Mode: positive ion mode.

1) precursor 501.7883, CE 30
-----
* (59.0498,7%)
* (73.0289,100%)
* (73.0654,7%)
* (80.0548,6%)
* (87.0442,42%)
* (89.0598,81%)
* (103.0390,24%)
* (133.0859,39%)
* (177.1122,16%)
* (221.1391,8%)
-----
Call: By mass alone: 103.0390 C4H7O3+, 89.0598 C4H9O2+, 87.0442 C4H7O2+, 73.0654 C4H9O+, 73.0289 C3H5O2+. Often a marker: 89.0598 (polyethylene glycol unit); isomers are possible. RT 568 s.

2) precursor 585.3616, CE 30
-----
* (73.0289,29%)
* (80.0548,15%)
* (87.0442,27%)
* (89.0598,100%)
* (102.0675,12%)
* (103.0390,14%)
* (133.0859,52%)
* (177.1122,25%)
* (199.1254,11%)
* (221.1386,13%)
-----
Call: By mass alone: 103.0390 C4H7O3+, 89.0598 C4H9O2+, 87.0442 C4H7O2+, 73.0289 C3H5O2+. Often a marker: 89.0598 (polyethylene glycol unit); isomers are possible. The spectrum may be mixed. RT 605 s.

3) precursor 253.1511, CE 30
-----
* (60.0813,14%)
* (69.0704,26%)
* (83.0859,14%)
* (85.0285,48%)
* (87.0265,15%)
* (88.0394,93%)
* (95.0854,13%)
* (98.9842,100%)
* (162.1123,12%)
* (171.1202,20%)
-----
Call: By mass alone: 88.0394 C3H6NO2+, 85.0285 C4H5O2+, 83.0859 C6H11+, 69.0704 C5H9+, 60.0813 C3H10N+. Often a marker: 85.0285 (the acylcarnitine marker); isomers are possible. RT 556 s.

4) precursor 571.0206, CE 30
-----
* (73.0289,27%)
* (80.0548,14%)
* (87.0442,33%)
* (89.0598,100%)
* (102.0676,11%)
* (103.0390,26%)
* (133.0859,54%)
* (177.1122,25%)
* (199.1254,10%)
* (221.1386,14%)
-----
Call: By mass alone: 103.0390 C4H7O3+, 89.0598 C4H9O2+, 87.0442 C4H7O2+, 73.0289 C3H5O2+. Often a marker: 89.0598 (polyethylene glycol unit); isomers are possible. The spectrum may be mixed. RT 602 s.

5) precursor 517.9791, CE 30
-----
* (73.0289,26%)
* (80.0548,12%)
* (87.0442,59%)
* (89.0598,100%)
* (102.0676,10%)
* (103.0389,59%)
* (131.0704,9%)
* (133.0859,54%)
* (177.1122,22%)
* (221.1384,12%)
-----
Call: By mass alone: 131.0704 C6H11O3+, 103.0389 C4H7O3+, 89.0598 C4H9O2+, 87.0442 C4H7O2+, 73.0289 C3H5O2+. Often a marker: 89.0598 (polyethylene glycol unit); isomers are possible. The spectrum may be mixed. RT 589 s.

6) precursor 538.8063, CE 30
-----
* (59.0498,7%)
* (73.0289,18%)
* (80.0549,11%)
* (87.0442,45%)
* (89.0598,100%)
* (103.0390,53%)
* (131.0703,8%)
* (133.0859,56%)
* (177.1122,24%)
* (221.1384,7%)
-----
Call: By mass alone: 131.0703 C6H11O3+, 103.0390 C4H7O3+, 89.0598 C4H9O2+, 87.0442 C4H7O2+, 73.0289 C3H5O2+. Often a marker: 89.0598 (polyethylene glycol unit); isomers are possible. The spectrum may be mixed. RT 537 s.

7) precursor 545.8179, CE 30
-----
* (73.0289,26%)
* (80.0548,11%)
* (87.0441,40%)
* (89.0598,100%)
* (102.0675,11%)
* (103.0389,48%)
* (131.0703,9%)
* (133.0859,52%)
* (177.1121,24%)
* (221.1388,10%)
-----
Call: By mass alone: 131.0703 C6H11O3+, 103.0389 C4H7O3+, 89.0598 C4H9O2+, 87.0441 C4H7O2+, 73.0289 C3H5O2+. Often a marker: 89.0598 (polyethylene glycol unit); isomers are possible. The spectrum may be mixed. RT 538 s.

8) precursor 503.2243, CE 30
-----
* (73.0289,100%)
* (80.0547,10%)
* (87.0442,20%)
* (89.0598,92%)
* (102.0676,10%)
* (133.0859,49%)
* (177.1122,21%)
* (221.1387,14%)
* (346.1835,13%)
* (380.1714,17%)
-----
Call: By mass alone: 89.0598 C4H9O2+, 87.0442 C4H7O2+, 73.0289 C3H5O2+. Often a marker: 89.0598 (polyethylene glycol unit); isomers are possible. Formula candidates: C23H39N2O6S2+ (score 0.15, explains 86%). The spectrum may be mixed. RT 616 s.

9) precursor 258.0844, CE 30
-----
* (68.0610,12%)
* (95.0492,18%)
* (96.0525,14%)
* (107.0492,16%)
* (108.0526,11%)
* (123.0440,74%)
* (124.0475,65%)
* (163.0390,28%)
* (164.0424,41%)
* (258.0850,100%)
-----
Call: The ion is C15H13O4+. The selected precursor is its M+1 isotope peak. RT 551 s.

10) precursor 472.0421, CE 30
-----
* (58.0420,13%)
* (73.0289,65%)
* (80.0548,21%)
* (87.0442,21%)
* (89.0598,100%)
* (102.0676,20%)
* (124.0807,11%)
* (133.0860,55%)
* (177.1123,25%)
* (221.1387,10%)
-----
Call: By mass alone: 89.0598 C4H9O2+, 87.0442 C4H7O2+, 73.0289 C3H5O2+. Often a marker: 89.0598 (polyethylene glycol unit); isomers are possible. The spectrum may be mixed. RT 614 s.

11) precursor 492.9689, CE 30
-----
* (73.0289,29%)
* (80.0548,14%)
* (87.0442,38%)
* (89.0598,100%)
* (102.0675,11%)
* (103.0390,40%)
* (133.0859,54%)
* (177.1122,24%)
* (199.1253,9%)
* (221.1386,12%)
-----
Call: By mass alone: 103.0390 C4H7O3+, 89.0598 C4H9O2+, 87.0442 C4H7O2+, 73.0289 C3H5O2+. Often a marker: 89.0598 (polyethylene glycol unit); isomers are possible. The spectrum may be mixed. RT 582 s.

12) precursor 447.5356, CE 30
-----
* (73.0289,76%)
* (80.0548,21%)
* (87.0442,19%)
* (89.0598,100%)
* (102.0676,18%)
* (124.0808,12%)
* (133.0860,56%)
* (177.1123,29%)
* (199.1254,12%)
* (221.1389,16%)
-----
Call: By mass alone: 89.0598 C4H9O2+, 87.0442 C4H7O2+, 73.0289 C3H5O2+. Often a marker: 89.0598 (polyethylene glycol unit); isomers are possible. The spectrum may be mixed. RT 604 s.

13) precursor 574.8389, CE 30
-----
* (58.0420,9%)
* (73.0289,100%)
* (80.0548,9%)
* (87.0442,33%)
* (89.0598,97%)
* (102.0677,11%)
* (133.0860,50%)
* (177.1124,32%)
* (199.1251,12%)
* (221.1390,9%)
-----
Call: By mass alone: 89.0598 C4H9O2+, 87.0442 C4H7O2+, 73.0289 C3H5O2+. Often a marker: 89.0598 (polyethylene glycol unit); isomers are possible. The spectrum may be mixed. RT 586 s.

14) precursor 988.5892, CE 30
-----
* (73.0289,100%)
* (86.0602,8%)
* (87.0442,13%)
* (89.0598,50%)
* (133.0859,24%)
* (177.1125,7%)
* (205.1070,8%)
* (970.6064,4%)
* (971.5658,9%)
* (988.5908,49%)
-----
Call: By mass alone: 89.0598 C4H9O2+, 87.0442 C4H7O2+, 86.0602 C4H8NO+, 73.0289 C3H5O2+. Often a marker: 89.0598 (polyethylene glycol unit); isomers are possible. RT 561 s.

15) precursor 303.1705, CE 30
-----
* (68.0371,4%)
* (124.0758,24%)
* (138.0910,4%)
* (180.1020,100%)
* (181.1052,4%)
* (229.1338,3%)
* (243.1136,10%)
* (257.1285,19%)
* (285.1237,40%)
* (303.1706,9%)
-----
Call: Mass differences fit C2H6O to 257.1285. Ion formula probably C17H23N2O3+. RT 540 s.

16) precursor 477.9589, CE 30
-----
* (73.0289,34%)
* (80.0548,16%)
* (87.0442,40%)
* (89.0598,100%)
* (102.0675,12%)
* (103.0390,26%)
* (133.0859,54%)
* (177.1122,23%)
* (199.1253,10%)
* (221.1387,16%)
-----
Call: By mass alone: 103.0390 C4H7O3+, 89.0598 C4H9O2+, 87.0442 C4H7O2+, 73.0289 C3H5O2+. Often a marker: 89.0598 (polyethylene glycol unit); isomers are possible. The spectrum may be mixed. RT 573 s.

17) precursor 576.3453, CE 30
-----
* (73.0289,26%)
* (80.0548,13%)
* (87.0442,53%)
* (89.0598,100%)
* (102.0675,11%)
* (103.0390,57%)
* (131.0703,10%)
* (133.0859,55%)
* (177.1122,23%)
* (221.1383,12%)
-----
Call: By mass alone: 131.0703 C6H11O3+, 103.0390 C4H7O3+, 89.0598 C4H9O2+, 87.0442 C4H7O2+, 73.0289 C3H5O2+. Often a marker: 89.0598 (polyethylene glycol unit); isomers are possible. The spectrum may be mixed. RT 606 s.

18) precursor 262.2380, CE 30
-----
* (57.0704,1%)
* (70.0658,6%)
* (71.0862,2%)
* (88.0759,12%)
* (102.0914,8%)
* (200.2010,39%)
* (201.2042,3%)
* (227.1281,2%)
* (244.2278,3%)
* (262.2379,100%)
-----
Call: Likely 2-[2-(2-hydroxyethoxy)ethyl-octylamino]ethanol, CCCCCCCCN(CCO)CCOCCO (C14H31NO3, [M+H]+). RT 530 s.
Candidates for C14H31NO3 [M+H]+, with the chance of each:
  0.70 2-[2-(2-hydroxyethoxy)ethyl-octylamino]ethanol, CCCCCCCCN(CCO)CCOCCO
  0.30 other

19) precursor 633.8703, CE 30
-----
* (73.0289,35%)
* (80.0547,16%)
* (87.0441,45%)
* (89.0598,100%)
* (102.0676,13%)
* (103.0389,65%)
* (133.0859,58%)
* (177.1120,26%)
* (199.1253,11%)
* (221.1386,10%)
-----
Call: By mass alone: 103.0389 C4H7O3+, 89.0598 C4H9O2+, 87.0441 C4H7O2+, 73.0289 C3H5O2+. Often a marker: 89.0598 (polyethylene glycol unit); isomers are possible. The spectrum may be mixed. RT 563 s.

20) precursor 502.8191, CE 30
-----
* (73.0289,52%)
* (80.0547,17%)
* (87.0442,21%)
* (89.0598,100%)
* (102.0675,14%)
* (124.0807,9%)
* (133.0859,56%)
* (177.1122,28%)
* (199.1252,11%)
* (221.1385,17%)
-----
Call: By mass alone: 89.0598 C4H9O2+, 87.0442 C4H7O2+, 73.0289 C3H5O2+. Often a marker: 89.0598 (polyethylene glycol unit); isomers are possible. The spectrum may be mixed. RT 620 s.

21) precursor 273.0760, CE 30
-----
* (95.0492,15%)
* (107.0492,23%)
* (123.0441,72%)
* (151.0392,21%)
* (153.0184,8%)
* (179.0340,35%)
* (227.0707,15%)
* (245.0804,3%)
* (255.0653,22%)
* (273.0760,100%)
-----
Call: Mass differences fit H2O to 255.0653, CH2O2 to 227.0707. [M+H]+ of C15H12O5; best candidate, uncertain: BIDD:ER0071, O=C1c2c(O)cc(O)cc2OCC1c1ccc(O)cc1. RT 613 s.
Candidates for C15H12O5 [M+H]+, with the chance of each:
  0.53 BIDD:ER0071, O=C1c2c(O)cc(O)cc2OCC1c1ccc(O)cc1
  0.18 6-Hydroxydihydrodaidzein, O=C1c2cc(O)c(O)cc2OCC1c1ccc(O)cc1
  0.05 8-Hydroxydihydrodaidzein, O=C1c2ccc(O)c(O)c2OCC1c1ccc(O)cc1
  0.04 7,8-dihydroxy-3-(4-hydroxyphenyl)-3,4-dihydrochromen-2-one, O=C1Oc2c(ccc(O)c2O)CC1c1ccc(O)cc1
  0.20 other

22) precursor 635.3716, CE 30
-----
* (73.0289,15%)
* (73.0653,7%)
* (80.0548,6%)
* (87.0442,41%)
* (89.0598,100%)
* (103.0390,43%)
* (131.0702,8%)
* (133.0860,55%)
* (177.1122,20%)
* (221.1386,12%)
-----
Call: By mass alone: 131.0702 C6H11O3+, 103.0390 C4H7O3+, 89.0598 C4H9O2+, 87.0442 C4H7O2+, 73.0289 C3H5O2+. Often a marker: 89.0598 (polyethylene glycol unit); isomers are possible. Formula candidates: C35H56O8P+ (score 0.49, explains 85%). The spectrum may be mixed. RT 558 s.

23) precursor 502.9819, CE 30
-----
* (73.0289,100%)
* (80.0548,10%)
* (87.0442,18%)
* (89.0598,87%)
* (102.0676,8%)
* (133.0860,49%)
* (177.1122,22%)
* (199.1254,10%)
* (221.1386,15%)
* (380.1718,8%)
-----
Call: Reads as multiply charged ion. Another ion of the same compound would help confirm this. The spectrum may be mixed. RT 617 s.

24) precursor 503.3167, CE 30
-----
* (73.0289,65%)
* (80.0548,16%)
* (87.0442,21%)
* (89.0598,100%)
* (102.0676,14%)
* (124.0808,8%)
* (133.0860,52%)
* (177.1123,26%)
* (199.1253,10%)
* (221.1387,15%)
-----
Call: By mass alone: 89.0598 C4H9O2+, 87.0442 C4H7O2+, 73.0289 C3H5O2+. Often a marker: 89.0598 (polyethylene glycol unit); isomers are possible. The spectrum may be mixed. RT 619 s.

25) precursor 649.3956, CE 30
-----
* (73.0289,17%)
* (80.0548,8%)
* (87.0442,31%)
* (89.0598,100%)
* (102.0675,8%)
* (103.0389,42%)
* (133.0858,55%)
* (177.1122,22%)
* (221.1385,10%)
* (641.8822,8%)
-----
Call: By mass alone: 103.0389 C4H7O3+, 89.0598 C4H9O2+, 87.0442 C4H7O2+, 73.0289 C3H5O2+. Often a marker: 89.0598 (polyethylene glycol unit); isomers are possible. The spectrum may be mixed. RT 562 s.

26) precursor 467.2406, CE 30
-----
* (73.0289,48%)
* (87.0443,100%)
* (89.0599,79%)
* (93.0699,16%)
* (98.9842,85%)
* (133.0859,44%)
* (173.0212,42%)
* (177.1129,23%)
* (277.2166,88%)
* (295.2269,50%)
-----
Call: By mass alone: 93.0699 C7H9+, 89.0599 C4H9O2+, 87.0443 C4H7O2+, 73.0289 C3H5O2+. Often a marker: 89.0599 (polyethylene glycol unit); isomers are possible. Formula candidates: C21H40O9P+ (score 0.77, explains 92%); C26H36NaO6+ (score 0.16, explains 92%). Top candidate: [M+H]+ of C21H39O9P. The spectrum may be mixed. RT 558 s.

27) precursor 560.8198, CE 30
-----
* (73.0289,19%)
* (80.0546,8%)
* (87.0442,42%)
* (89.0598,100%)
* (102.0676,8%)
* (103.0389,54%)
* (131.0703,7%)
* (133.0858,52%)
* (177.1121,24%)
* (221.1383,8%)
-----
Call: By mass alone: 131.0703 C6H11O3+, 103.0389 C4H7O3+, 89.0598 C4H9O2+, 87.0442 C4H7O2+, 73.0289 C3H5O2+. Often a marker: 89.0598 (polyethylene glycol unit); isomers are possible. The spectrum may be mixed. RT 544 s.

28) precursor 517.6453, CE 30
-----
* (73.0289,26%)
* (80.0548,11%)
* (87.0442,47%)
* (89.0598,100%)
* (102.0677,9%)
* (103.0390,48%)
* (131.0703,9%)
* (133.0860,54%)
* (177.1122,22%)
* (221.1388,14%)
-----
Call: By mass alone: 131.0703 C6H11O3+, 103.0390 C4H7O3+, 89.0598 C4H9O2+, 87.0442 C4H7O2+, 73.0289 C3H5O2+. Often a marker: 89.0598 (polyethylene glycol unit); isomers are possible. The spectrum may be mixed. RT 589 s.

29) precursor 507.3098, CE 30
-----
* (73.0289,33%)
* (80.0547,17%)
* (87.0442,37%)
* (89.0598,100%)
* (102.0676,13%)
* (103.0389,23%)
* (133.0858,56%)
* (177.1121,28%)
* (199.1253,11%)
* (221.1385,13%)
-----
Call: By mass alone: 103.0389 C4H7O3+, 89.0598 C4H9O2+, 87.0442 C4H7O2+, 73.0289 C3H5O2+. Often a marker: 89.0598 (polyethylene glycol unit); isomers are possible. The spectrum may be mixed. RT 583 s.

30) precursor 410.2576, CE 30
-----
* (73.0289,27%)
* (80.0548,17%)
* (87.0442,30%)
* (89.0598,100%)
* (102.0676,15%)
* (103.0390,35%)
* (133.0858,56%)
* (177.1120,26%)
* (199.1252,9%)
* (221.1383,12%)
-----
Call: By mass alone: 103.0390 C4H7O3+, 89.0598 C4H9O2+, 87.0442 C4H7O2+, 73.0289 C3H5O2+. Often a marker: 89.0598 (polyethylene glycol unit); isomers are possible. Formula candidates: C19H40NO6S+ (score 0.21, explains 75%). The spectrum may be mixed. RT 552 s.

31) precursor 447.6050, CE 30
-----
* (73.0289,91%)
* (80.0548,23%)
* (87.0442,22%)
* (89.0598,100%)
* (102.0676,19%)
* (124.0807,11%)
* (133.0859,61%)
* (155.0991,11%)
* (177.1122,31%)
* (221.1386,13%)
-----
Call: By mass alone: 89.0598 C4H9O2+, 87.0442 C4H7O2+, 73.0289 C3H5O2+. Often a marker: 89.0598 (polyethylene glycol unit); isomers are possible. The spectrum may be mixed. RT 605 s.

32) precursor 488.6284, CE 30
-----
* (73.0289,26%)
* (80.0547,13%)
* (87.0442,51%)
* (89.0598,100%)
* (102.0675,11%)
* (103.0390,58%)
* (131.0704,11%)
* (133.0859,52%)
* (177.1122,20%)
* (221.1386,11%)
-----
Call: By mass alone: 131.0704 C6H11O3+, 103.0390 C4H7O3+, 89.0598 C4H9O2+, 87.0442 C4H7O2+, 73.0289 C3H5O2+. Often a marker: 89.0598 (polyethylene glycol unit); isomers are possible. The spectrum may be mixed. RT 581 s.

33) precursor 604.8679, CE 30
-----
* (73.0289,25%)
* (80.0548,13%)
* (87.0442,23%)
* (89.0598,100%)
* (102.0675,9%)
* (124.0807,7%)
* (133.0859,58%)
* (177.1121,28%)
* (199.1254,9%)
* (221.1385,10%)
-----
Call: By mass alone: 89.0598 C4H9O2+, 87.0442 C4H7O2+, 73.0289 C3H5O2+. Often a marker: 89.0598 (polyethylene glycol unit); isomers are possible. The spectrum may be mixed. RT 549 s.

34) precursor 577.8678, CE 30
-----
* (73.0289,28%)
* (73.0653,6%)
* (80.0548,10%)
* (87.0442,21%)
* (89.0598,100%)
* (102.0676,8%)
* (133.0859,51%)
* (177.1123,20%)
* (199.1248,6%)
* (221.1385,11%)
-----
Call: By mass alone: 89.0598 C4H9O2+, 87.0442 C4H7O2+, 73.0653 C4H9O+, 73.0289 C3H5O2+. Often a marker: 89.0598 (polyethylene glycol unit); isomers are possible. The spectrum may be mixed. RT 533 s.

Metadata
Instrument: Thermo Scientific Q Exactive Plus
Accession: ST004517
